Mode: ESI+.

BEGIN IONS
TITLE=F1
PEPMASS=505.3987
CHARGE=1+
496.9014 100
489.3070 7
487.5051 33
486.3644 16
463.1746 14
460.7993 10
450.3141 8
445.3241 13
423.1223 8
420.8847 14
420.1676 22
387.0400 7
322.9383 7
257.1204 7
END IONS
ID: Reads as siloxane background ion. A better scan would help confirm this. RT 15.4 min.

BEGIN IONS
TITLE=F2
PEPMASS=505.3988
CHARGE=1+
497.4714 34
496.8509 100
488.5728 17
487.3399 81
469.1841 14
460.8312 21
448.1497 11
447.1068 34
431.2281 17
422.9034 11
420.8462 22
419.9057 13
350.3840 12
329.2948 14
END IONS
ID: Tentative composition C30H53N2O4+. A better scan would help confirm this. RT 14.8 min.

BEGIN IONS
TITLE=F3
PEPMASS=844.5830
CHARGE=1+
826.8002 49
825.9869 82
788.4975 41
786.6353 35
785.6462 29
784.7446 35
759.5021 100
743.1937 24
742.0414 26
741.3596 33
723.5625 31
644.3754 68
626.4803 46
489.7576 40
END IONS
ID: Tentative composition C49H83NO8P+. RT 14.4 min.

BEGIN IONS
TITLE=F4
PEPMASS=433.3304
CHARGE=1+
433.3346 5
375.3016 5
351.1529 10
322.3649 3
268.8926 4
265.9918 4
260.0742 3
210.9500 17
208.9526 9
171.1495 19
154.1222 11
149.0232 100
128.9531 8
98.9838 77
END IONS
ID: Tentative composition C27H45O4+. Some main peaks are unassigned, so the spectrum may be mixed. RT 15.3 min.

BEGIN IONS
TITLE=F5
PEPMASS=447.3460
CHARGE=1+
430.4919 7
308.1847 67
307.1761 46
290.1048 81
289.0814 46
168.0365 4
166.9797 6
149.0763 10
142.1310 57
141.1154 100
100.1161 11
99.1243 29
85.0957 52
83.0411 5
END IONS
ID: Tentative composition C28H47O4+. A better scan would help confirm this. Some main peaks are unassigned, so the spectrum may be mixed. RT 14.9 min.

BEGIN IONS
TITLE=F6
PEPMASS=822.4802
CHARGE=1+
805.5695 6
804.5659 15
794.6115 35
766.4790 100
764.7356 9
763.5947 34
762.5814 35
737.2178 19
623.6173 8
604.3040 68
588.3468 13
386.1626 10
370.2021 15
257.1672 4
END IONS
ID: Tentative composition C48H69KN3O6+. Another ion of the same compound would help confirm this. RT 14.4 min.

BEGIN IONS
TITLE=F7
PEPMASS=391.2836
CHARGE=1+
375.3583 7
374.3446 3
357.3500 5
284.1172 3
232.0350 3
180.8443 3
164.9200 5
150.0266 55
149.0233 100 C8H5O3+
128.9535 8
120.1257 3
113.0595 12 C6H9O2+
109.1011 5 C8H13+
95.0853 4 C7H11+
END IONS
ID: Tentatively Dioctyl Phthalate, CCCCCCCCOC(=O)c1ccccc1C(=O)OCCCCCCCC or a related isomer (C24H38O4, [M+H]+). RT 14.6 min.

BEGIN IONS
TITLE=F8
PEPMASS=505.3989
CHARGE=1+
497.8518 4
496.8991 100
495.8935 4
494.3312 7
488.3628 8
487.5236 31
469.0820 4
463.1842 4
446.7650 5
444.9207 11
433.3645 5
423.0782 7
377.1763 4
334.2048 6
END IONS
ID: Tentative composition C30H53N2O4+. A better scan would help confirm this. RT 15.0 min.

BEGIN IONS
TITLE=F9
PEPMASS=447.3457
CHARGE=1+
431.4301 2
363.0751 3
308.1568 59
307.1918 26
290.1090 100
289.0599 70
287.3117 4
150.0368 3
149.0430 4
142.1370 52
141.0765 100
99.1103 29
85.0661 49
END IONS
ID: Tentative composition C28H47O4+. A better scan would help confirm this. Some main peaks are unassigned, so the spectrum may be mixed. RT 15.1 min.

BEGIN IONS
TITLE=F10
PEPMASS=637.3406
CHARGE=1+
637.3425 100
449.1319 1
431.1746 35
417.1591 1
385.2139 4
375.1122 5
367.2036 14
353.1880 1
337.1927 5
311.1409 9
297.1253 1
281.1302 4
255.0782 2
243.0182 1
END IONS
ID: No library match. Tentative formulas, best first: C34H55O7P2+ 0.58. Top candidate: [M+H]+ of C34H54O7P2. Under C34H55O7P2+: assigned ions: 431.1746 C20H33O6P2+, 375.1122 C16H25O6P2+, 367.2036 C20H32O4P+, 353.1880 C19H30O4P+, 337.1927 C19H30O3P+, 311.1409 C16H24O4P+, 281.1302 C15H22O3P+, 255.0782 C12H16O4P+. RT 15.6 min.

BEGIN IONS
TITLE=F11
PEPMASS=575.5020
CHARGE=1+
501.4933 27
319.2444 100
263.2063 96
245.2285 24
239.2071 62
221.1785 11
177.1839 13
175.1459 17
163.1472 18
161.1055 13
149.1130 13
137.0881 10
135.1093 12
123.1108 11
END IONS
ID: The ion is C37H67O4+. A better scan would help confirm this. RT 15.0 min.

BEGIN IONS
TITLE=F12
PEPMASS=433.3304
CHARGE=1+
433.3287 37 C27H45O4+ (precursor)
416.3500 2
210.9495 2
208.9534 3
171.1494 7
154.1224 3
149.0234 100 C8H5O3+
128.9538 2
98.9839 12
END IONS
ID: Tentative composition C27H45O4+. A better scan would help confirm this. RT 14.6 min.

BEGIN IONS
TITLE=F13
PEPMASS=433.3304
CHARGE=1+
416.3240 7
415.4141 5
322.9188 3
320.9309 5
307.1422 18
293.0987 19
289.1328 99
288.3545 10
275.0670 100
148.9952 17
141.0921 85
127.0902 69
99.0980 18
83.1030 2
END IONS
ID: Tentative composition C27H45O4+. A better scan would help confirm this. Some main peaks are unassigned, so the spectrum may be mixed. RT 14.6 min.

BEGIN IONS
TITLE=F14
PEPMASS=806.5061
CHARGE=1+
748.5182 8
588.9582 3
588.3290 100 C34H47NNaO6+
435.3961 17
370.1512 49 C21H21N3NaO2+
241.1452 8
END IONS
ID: C48H69N3NaO6+; most likely C48H69N3O6 as [M+Na]+. No structure assigned. A better scan would help confirm this. RT 14.4 min.
Candidates for C48H69N3O6 [M+Na]+, with the chance of each: Irganox 3114, CC(C)(C)c1cc(Cn2c(=O)n(Cc3cc(C(C)(C)C)c(O)c(C(C)(C)C)c3)c(=O)n(Cc3cc(C(C)(C)C)c(O)c(C(C)(C)C)c3)c2=O)cc(C(C)(C)C)c1O: 0.30 | none of these: 0.70

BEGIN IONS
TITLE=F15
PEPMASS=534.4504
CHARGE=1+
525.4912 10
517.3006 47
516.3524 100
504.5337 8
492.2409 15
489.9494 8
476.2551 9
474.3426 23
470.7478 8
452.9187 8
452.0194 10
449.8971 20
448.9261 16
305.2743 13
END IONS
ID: Tentative composition C33H60NO4+. A better scan would help confirm this. Some main peaks are unassigned, so the spectrum may be mixed. RT 15.5 min.

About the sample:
Source: Homo sapiens
Preparation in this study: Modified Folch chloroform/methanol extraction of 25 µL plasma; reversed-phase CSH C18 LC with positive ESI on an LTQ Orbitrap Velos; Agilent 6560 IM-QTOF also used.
Sample: extract: modified Folch chloroform/methanol; method: LC-MS positive mode, Orbitrap Velos, CSH column; material: plasma
Project: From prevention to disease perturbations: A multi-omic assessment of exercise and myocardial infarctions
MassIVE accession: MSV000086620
